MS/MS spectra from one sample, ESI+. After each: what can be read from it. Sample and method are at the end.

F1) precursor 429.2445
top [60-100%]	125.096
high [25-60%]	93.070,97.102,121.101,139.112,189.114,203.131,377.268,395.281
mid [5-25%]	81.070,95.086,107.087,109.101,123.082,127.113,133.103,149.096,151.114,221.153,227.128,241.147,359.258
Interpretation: Small ions: 149.096 C10H13O+, 125.096 C8H13O+, 121.101 C9H13+, 109.101 C8H13+, 97.102 C7H13+, 95.086 C7H11+, 93.070 C7H9+, 81.070 C6H9+. RT = 257 s

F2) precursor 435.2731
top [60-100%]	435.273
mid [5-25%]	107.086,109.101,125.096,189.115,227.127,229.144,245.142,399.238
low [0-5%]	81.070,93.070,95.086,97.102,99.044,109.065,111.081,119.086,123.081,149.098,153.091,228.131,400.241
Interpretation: Ion C23H40NaO6+, likely [M+Na]+ of C23H40O6; structure open. This ion alone may not settle the call. Estimated probability 0.79. RT = 257 s.
Peak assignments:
- 435.273 C23H40NaO6+ precursor
- 229.144 C12H21O4+
- 227.127 C12H19O4+
- 153.091 C9H13O2+
- 125.096 C8H13O+
- 123.081 C8H11O+
- 119.086 C9H11+
- 111.081 C7H11O+
- 109.101 C8H13+
- 109.065 C7H9O+
- 107.086 C8H11+
- 99.044 C5H7O2+
- 97.102 C7H13+
- 95.086 C7H11+
- 93.070 C7H9+
- 81.070 C6H9+

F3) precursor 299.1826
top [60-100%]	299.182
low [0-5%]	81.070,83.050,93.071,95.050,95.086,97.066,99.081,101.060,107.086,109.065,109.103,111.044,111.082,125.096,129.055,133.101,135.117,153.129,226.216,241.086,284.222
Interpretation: Ion C14H28NaO5+, likely [M+Na]+ of C14H28O5; structure open. This ion alone may not settle the call. Estimated probability 0.79. RT = 257 s.
Peak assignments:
- 299.182 C14H28NaO5+ precursor
- 135.117 C10H15+
- 129.055 C6H9O3+
- 125.096 C8H13O+
- 111.044 C6H7O2+
- 109.065 C7H9O+
- 107.086 C8H11+
- 101.060 C5H9O2+
- 99.081 C6H11O+
- 95.086 C7H11+
- 95.050 C6H7O+
- 93.071 C7H9+
- 83.050 C5H7O+
- 81.070 C6H9+

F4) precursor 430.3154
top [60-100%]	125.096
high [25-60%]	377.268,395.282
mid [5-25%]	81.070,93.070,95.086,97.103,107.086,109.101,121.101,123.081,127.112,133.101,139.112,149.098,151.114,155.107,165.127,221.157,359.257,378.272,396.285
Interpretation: Ion C23H44NO6+, likely [M+NH4]+ of C23H40O6; structure open. Estimated probability 0.89. RT = 257 s.
Peak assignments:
- 377.268 C23H37O4+ (loss of 2 H2O + NH3)
- 359.257 C23H35O3+ (loss of H9NO3)
- 165.127 C11H17O+
- 155.107 C9H15O2+
- 139.112 C9H15O+
- 127.112 C8H15O+
- 125.096 C8H13O+
- 123.081 C8H11O+
- 121.101 C9H13+
- 109.101 C8H13+
- 107.086 C8H11+
- 95.086 C7H11+
- 93.070 C7H9+
- 81.070 C6H9+

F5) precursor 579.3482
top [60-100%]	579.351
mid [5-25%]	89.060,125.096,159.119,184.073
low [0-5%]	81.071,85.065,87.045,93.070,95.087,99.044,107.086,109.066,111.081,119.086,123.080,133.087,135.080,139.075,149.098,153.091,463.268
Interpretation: Small ions: 135.080 C9H11O+, 125.096 C8H13O+, 123.080 C8H11O+, 119.086 C9H11+, 111.081 C7H11O+, 107.086 C8H11+, 99.044 C5H7O2+, 93.070 C7H9+, 89.060 C4H9O2+, 87.045 C4H7O2+, 85.065 C5H9O+, 81.071 C6H9+. Commonly read as 89.060 (polyethylene glycol unit), though other structures fit. RT = 258 s

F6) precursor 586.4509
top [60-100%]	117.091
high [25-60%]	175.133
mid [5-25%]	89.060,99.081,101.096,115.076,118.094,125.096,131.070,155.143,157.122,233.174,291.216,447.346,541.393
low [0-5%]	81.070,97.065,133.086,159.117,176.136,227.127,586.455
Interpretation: Ion C29H64NO10+, likely [M+NH4]+ of C29H60O10; structure open. Class: Organooxygen compounds. A better scan would help confirm this. Estimated probability 0.77. RT = 258 s.
Candidates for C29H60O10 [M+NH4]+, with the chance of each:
- CCOCC(C)OCC(C)OCC(C)OCC(C)OCC(C)OCC(C)OCC(C)OCC(C)OCC(C)O 0.28
- CCOC(C)COC(C)COC(C)COC(C)COC(C)COC(C)COC(C)COC(C)COC(C)CO 0.22
- something else 0.50
Peak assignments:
- 586.455 C29H64NO10+ precursor
- 541.393 C27H57O10+ (loss of C2H7N)
- 291.216 C15H31O5+
- 233.174 C12H25O4+
- 175.133 C9H19O3+
- 157.122 C9H17O2+
- 155.143 C10H19O+
- 131.070 C6H11O3+
- 125.096 C8H13O+
- 117.091 C6H13O2+
- 115.076 C6H11O2+
- 101.096 C6H13O+
- 99.081 C6H11O+
- 89.060 C4H9O2+
- 81.070 C6H9+

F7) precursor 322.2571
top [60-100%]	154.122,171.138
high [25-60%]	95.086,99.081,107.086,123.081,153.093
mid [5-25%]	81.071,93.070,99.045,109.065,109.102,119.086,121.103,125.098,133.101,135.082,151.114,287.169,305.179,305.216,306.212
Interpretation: Best ion formula, uncertain: C16H36NO5+. A better scan would help confirm this. Estimated probability 0.62. RT = 259 s.
Peak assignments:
- 171.138 C10H19O2+
- 154.122 C9H16NO+
- 123.081 C8H11O+
- 119.086 C9H11+
- 109.102 C8H13+
- 109.065 C7H9O+
- 107.086 C8H11+
- 99.081 C6H11O+
- 99.045 C5H7O2+
- 95.086 C7H11+
- 93.070 C7H9+
- 81.071 C6H9+

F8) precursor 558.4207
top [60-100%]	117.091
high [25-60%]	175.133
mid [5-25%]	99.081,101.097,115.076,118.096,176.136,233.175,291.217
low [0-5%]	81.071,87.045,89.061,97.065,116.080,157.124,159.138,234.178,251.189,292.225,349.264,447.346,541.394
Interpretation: [M+NH4]+ of C27H56O10; best candidate, uncertain: PPG (9), CC(O)COC(C)COC(C)COC(C)COC(C)COC(C)COC(C)COC(C)COC(C)CO. Class: Organooxygen compounds. Estimated probability 0.67. RT = 260 s.
Candidates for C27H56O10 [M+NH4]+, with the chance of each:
- PPG (9), CC(O)COC(C)COC(C)COC(C)COC(C)COC(C)COC(C)COC(C)COC(C)CO 0.67
- something else 0.33
Peak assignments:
- 541.394 C27H57O10+ (loss of NH3)
- 291.217 C15H31O5+
- 233.175 C12H25O4+
- 175.133 C9H19O3+
- 117.091 C6H13O2+
- 115.076 C6H11O2+
- 101.097 C6H13O+
- 99.081 C6H11O+

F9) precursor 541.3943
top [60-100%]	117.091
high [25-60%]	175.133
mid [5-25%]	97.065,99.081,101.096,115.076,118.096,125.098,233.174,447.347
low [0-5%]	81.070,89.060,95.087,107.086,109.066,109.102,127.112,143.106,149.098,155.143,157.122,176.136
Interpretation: [M+H]+ of C27H56O10; best candidate, uncertain: PPG (9), CC(O)COC(C)COC(C)COC(C)COC(C)COC(C)COC(C)COC(C)COC(C)CO. Class: Organooxygen compounds. Estimated probability 0.65. RT = 260 s.
Candidates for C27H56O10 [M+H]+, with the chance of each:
- PPG (9), CC(O)COC(C)COC(C)COC(C)COC(C)COC(C)COC(C)COC(C)COC(C)CO 0.65
- something else 0.35
Peak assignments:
- 233.174 C12H25O4+
- 175.133 C9H19O3+
- 117.091 C6H13O2+
- 115.076 C6H11O2+
- 107.086 C8H11+
- 101.096 C6H13O+
- 99.081 C6H11O+
- 97.065 C6H9O+

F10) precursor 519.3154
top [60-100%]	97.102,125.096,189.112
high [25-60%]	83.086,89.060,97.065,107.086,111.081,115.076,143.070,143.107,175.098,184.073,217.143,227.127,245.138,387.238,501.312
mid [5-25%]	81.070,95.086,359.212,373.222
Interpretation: Small ions: 143.107 C8H15O2+, 143.070 C7H11O3+, 125.096 C8H13O+, 115.076 C6H11O2+, 111.081 C7H11O+, 107.086 C8H11+, 97.102 C7H13+, 97.065 C6H9O+, 95.086 C7H11+, 89.060 C4H9O2+, 83.086 C6H11+, 81.070 C6H9+. Commonly read as 89.060 (polyethylene glycol unit), though other structures fit. RT = 260 s

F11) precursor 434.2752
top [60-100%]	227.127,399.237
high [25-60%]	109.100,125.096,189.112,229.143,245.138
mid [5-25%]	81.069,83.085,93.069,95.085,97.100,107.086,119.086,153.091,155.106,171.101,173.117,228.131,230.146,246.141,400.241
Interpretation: Ion C21H40NO8+, likely [M+NH4]+ of C21H36O8; structure open. Estimated probability 0.99. RT = 261 s.
Peak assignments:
- 399.237 C21H35O7+ (loss of H2O + NH3)
- 245.138 C12H21O5+
- 229.143 C12H21O4+
- 227.127 C12H19O4+
- 189.112 C9H17O4+
- 173.117 C9H17O3+
- 155.106 C9H15O2+
- 153.091 C9H13O2+
- 125.096 C8H13O+
- 119.086 C9H11+
- 107.086 C8H11+
- 97.100 C7H13+
- 95.085 C7H11+
- 93.069 C7H9+
- 83.085 C6H11+
- 81.069 C6H9+

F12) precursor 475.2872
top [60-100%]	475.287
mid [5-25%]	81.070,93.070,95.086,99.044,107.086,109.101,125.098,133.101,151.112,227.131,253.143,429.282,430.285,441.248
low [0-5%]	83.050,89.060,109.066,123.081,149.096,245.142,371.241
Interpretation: Best ion formula, uncertain: C28H43O4S+. A better scan would help confirm this. Estimated probability 0.78. RT = 261 s.
Candidates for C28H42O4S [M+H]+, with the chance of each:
- CSC(=O)CCC1(C)C(C)CCC2(C)C3CCC4(C)CCC(C)(C(=O)O)CC4C3=CC(=O)C12 0.10
- something else 0.90
Peak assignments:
- 475.287 C28H43O4S+ precursor
- 441.248 C27H37O3S+ (loss of CH6O)
- 429.282 C27H41O2S+ (loss of CH2O2)
- 371.241 C24H35OS+
- 253.143 C14H21O4+
- 151.112 C10H15O+
- 149.096 C10H13O+
- 123.081 C8H11O+
- 109.101 C8H13+
- 107.086 C8H11+
- 99.044 C5H7O2+
- 95.086 C7H11+
- 93.070 C7H9+
- 81.070 C6H9+

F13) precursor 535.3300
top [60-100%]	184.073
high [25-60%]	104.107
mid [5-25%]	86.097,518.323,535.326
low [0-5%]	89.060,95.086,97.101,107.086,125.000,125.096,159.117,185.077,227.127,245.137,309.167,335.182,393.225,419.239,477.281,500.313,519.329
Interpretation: Small ions: 104.107 C5H14NO+, 86.097 C5H12N+. Commonly read as 104.107 (choline), though other structures fit. RT = 261 s

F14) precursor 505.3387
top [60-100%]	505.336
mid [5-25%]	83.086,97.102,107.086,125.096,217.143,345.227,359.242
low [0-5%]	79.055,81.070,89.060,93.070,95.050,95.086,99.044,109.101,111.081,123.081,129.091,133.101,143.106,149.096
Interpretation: Candidate ion formulas, none certain: C26H49O9+ 0.21. Small ions: 149.096 C10H13O+, 129.091 C7H13O2+, 125.096 C8H13O+, 123.081 C8H11O+, 111.081 C7H11O+, 109.101 C8H13+, 107.086 C8H11+, 99.044 C5H7O2+, 97.102 C7H13+, 95.086 C7H11+, 95.050 C6H7O+, 93.070 C7H9+, 89.060 C4H9O2+, 83.086 C6H11+, 81.070 C6H9+. Commonly read as 89.060 (polyethylene glycol unit), though other structures fit. RT = 262 s

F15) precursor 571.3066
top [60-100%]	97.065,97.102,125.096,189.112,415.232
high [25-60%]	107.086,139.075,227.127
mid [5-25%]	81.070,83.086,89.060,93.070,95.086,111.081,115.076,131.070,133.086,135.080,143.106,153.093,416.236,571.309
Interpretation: Candidate ion formulas, none certain: C24H47N2O13+ 0.28. Small ions: 135.080 C9H11O+, 131.070 C6H11O3+, 125.096 C8H13O+, 115.076 C6H11O2+, 111.081 C7H11O+, 107.086 C8H11+, 97.102 C7H13+, 97.065 C6H9O+, 95.086 C7H11+, 93.070 C7H9+, 89.060 C4H9O2+, 83.086 C6H11+, 81.070 C6H9+. Commonly read as 89.060 (polyethylene glycol unit), though other structures fit. RT = 262 s

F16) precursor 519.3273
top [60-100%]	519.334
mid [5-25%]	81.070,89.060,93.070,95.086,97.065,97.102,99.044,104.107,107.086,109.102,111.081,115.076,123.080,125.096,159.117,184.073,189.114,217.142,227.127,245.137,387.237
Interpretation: Small ions: 159.117 C12H15+, 125.096 C8H13O+, 123.080 C8H11O+, 115.076 C6H11O2+, 111.081 C7H11O+, 109.102 C8H13+, 107.086 C8H11+, 104.107 C5H14NO+, 99.044 C5H7O2+, 97.102 C7H13+, 97.065 C6H9O+, 95.086 C7H11+, 93.070 C7H9+, 89.060 C4H9O2+, 81.070 C6H9+. Commonly read as 104.107 (choline), 89.060 (polyethylene glycol unit), though other structures fit. RT = 262 s

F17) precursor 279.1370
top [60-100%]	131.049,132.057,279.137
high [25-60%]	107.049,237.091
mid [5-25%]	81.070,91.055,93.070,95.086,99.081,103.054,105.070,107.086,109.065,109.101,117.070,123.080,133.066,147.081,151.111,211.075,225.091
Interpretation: Best ion formula, uncertain: C19H19O2+. Estimated probability 0.68. RT = 263 s.
Peak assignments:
- 279.137 C19H19O2+ precursor
- 237.091 C16H13O2+ (loss of C3H6)
- 225.091 C15H13O2+ (loss of C4H6)
- 211.075 C14H11O2+ (loss of C5H8)
- 147.081 C10H11O+
- 133.066 C9H9O+
- 132.057 C9H8O+•
- 131.049 C9H7O+
- 123.080 C8H11O+
- 117.070 C9H9+
- 109.101 C8H13+
- 109.065 C7H9O+
- 107.086 C8H11+
- 107.049 C7H7O+
- 105.070 C8H9+
- 103.054 C8H7+
- 99.081 C6H11O+
- 95.086 C7H11+
- 93.070 C7H9+
- 91.055 C7H7+
- 81.070 C6H9+

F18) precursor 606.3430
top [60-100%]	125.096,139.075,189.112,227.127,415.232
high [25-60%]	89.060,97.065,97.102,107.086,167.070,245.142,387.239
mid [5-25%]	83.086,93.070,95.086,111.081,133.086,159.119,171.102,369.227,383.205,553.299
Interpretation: Small ions: 171.102 C9H15O3+, 125.096 C8H13O+, 111.081 C7H11O+, 107.086 C8H11+, 97.102 C7H13+, 97.065 C6H9O+, 95.086 C7H11+, 93.070 C7H9+, 89.060 C4H9O2+, 83.086 C6H11+. Commonly read as 89.060 (polyethylene glycol unit), though other structures fit. RT = 263 s

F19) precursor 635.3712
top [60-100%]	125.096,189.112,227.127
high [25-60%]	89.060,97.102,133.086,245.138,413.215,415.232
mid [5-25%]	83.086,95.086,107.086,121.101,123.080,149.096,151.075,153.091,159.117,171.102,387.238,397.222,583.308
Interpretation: Candidate ion formulas, none certain: C35H56O8P+ 0.30. Small ions: 171.102 C9H15O3+, 159.117 C12H15+, 149.096 C10H13O+, 125.096 C8H13O+, 123.080 C8H11O+, 121.101 C9H13+, 107.086 C8H11+, 97.102 C7H13+, 95.086 C7H11+, 89.060 C4H9O2+, 83.086 C6H11+. Commonly read as 89.060 (polyethylene glycol unit), though other structures fit. RT = 263 s

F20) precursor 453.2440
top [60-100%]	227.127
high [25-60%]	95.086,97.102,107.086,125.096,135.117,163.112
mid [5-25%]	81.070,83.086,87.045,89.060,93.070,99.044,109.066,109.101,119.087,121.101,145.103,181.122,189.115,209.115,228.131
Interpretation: Best ion formula, uncertain: C22H38NaO8+. This ion alone may not settle the call. Estimated probability 0.87. RT = 264 s.
Peak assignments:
- 227.127 C12H19O4+
- 209.115 C10H18NaO3+
- 181.122 C11H17O2+
- 163.112 C11H15O+
- 135.117 C10H15+
- 125.096 C8H13O+
- 121.101 C9H13+
- 109.101 C8H13+
- 107.086 C8H11+
- 99.044 C5H7O2+
- 97.102 C7H13+
- 95.086 C7H11+
- 93.070 C7H9+
- 89.060 C4H9O2+
- 87.045 C4H7O2+
- 83.086 C6H11+
- 81.070 C6H9+

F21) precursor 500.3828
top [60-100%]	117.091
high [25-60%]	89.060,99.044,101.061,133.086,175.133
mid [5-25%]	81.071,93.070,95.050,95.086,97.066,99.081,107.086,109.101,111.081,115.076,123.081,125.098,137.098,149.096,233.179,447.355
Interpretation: Small ions: 149.096 C10H13O+, 123.081 C8H11O+, 117.091 C6H13O2+, 115.076 C6H11O2+, 111.081 C7H11O+, 109.101 C8H13+, 107.086 C8H11+, 99.081 C6H11O+, 99.044 C5H7O2+, 95.086 C7H11+, 95.050 C6H7O+, 93.070 C7H9+, 89.060 C4H9O2+, 81.071 C6H9+. Commonly read as 89.060 (polyethylene glycol unit), though other structures fit. RT = 264 s

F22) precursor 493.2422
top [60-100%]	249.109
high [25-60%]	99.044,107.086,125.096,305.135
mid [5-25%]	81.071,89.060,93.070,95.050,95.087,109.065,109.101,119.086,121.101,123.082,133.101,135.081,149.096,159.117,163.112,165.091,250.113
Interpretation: Small ions: 159.117 C12H15+, 149.096 C10H13O+, 135.081 C9H11O+, 125.096 C8H13O+, 121.101 C9H13+, 119.086 C9H11+, 109.101 C8H13+, 109.065 C7H9O+, 107.086 C8H11+, 99.044 C5H7O2+, 93.070 C7H9+, 89.060 C4H9O2+. Commonly read as 89.060 (polyethylene glycol unit), though other structures fit. RT = 264 s

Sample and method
Listed for the study as a whole: Homo sapiens, environmental samples
Acquired on: Orbitrap (Q-Exactive)
Study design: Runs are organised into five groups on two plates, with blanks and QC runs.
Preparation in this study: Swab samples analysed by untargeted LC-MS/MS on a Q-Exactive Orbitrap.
Material: swab
MassIVE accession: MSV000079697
